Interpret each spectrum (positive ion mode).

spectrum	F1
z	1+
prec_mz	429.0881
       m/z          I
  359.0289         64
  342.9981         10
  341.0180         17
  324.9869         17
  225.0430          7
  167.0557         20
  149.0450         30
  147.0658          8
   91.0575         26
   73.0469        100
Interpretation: Reads as siloxane background ion. Observed at 9.7 min.

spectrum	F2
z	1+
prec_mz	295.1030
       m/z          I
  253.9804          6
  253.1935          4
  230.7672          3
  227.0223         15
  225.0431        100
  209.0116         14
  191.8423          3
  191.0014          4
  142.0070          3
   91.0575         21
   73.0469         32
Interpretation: Reads as siloxane background ion. Observed at 10.7 min.

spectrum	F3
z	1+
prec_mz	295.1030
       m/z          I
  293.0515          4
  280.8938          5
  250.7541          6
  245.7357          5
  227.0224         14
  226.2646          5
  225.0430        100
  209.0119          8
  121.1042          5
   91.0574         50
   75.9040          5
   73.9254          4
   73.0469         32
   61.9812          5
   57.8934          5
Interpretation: Reads as siloxane background ion. Observed at 10.0 min.

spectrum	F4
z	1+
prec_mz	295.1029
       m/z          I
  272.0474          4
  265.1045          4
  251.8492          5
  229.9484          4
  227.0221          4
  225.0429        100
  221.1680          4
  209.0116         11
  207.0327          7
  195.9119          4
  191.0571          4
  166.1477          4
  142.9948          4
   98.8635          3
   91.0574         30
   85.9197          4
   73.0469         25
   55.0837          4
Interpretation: Reads as siloxane background ion. Observed at 12.0 min.

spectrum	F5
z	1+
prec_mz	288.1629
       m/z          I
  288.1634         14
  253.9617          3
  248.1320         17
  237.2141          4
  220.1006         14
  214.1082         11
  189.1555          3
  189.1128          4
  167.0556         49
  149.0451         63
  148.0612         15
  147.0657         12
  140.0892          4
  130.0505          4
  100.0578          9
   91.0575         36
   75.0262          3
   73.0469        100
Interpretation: Reads as siloxane background ion. Observed at 7.2 min.

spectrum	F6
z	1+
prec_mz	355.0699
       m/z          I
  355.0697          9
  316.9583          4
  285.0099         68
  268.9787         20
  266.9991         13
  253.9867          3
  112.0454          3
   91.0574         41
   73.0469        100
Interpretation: Reads as siloxane background ion. Observed at 11.2 min.

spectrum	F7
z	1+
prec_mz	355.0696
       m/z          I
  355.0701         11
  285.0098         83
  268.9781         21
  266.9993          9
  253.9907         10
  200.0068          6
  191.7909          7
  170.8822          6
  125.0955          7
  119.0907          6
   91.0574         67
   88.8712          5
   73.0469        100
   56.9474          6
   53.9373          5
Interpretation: Reads as siloxane background ion. Observed at 12.9 min.

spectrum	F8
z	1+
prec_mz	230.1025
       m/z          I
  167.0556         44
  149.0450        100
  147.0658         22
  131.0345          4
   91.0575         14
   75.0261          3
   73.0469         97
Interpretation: Reads as siloxane background ion. Observed at 8.2 min.

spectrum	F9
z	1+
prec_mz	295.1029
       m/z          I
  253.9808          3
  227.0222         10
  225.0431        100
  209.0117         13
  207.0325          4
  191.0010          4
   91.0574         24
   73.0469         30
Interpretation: Reads as siloxane background ion. Observed at 11.4 min.

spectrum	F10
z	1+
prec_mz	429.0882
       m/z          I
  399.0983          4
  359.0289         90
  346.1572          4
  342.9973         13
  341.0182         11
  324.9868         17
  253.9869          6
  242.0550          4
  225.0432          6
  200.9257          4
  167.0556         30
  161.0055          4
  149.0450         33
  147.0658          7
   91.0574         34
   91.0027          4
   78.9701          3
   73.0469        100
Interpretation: Reads as siloxane background ion. Observed at 11.8 min.

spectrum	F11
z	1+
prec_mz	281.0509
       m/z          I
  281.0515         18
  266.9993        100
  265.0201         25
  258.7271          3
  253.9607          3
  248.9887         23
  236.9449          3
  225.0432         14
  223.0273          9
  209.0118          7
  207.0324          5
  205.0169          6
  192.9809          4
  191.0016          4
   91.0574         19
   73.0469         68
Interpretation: Reads as siloxane background ion. Observed at 7.8 min.

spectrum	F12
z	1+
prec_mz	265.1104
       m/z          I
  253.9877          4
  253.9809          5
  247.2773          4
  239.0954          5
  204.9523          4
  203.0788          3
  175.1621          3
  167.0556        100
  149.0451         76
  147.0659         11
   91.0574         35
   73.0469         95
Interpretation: Reads as siloxane background ion. Observed at 11.3 min.

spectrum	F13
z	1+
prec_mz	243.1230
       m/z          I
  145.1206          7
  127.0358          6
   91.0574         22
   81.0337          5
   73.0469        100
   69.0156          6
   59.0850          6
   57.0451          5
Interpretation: Reads as siloxane background ion. Observed at 9.4 min.

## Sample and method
Organism: Homo sapiens
Acquired on: Q Exactive GC Orbitrap GC-MS/MS
Preparation in this study: Plasma extracted and derivatized for GC; analysed on Q Exactive GC Orbitrap with EI, PCI and NCI.
Material: pooled plasma (NIST SRM 1950)
Dataset: HRGC-EI-MS HRGC-PCI-MS HRGC-NCI-MS oF NIST SRM 1950 Human Plasma
